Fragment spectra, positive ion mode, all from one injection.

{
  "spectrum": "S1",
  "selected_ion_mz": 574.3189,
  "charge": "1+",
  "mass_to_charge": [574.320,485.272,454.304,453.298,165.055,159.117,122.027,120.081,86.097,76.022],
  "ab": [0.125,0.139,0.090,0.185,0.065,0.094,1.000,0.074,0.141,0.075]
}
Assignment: Ranked ion formulas (unconfirmed): C32H48NO6S+ (95% of fragment height). If C32H48NO6S+: fragment formulas: 485.272 C29H41O4S+, 453.298 C29H41O4+, 165.055 C9H9O3+, 159.117 C12H15+, 122.027 C3H8NO2S+, 120.081 C8H10N+, 86.097 C5H12N+, 76.022 C2H6NS+. tR 3.5 min.

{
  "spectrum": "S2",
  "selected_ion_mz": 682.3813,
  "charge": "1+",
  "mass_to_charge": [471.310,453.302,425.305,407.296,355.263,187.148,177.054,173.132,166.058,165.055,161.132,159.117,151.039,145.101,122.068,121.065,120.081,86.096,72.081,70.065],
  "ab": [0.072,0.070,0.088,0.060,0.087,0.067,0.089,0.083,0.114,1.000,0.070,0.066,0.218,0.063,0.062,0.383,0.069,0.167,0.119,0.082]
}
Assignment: Best ion formula, uncertain: C35H56NO12+. This scan alone may not settle the call. Estimated probability 0.71. tR 3.5 min.
Fragment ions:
  m/z 121.065 C8H9O+
  m/z 145.101 C11H13+
  m/z 151.039 C8H7O3+
  m/z 159.117 C12H15+
  m/z 161.132 C12H17+
  m/z 165.055 C9H9O3+
  m/z 173.132 C13H17+
  m/z 177.054 C10H9O3+
  m/z 187.148 C14H19+
  m/z 355.263 C24H35O2+
  m/z 407.296 C28H39O2+
  m/z 425.305 C28H41O3+
  m/z 471.310 C29H43O5+

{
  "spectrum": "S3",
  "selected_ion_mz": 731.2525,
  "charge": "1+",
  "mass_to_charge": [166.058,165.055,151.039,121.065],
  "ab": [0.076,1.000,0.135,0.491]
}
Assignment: Best ion formula, uncertain: C36H43O16+. Estimated probability 0.69. tR 3.5 min.
Fragment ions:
  m/z 121.065 C8H9O+
  m/z 151.039 C8H7O3+
  m/z 165.055 C9H9O3+

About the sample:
Sample origin: Mus musculus
Mass spectrometer: Q Exactive
Preparation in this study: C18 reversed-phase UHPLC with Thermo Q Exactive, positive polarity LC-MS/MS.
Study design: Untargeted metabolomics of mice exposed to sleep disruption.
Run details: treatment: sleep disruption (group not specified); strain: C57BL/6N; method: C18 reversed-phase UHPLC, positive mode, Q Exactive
Study: ONR MouseStudy
Keywords: Sleep disruption
Repository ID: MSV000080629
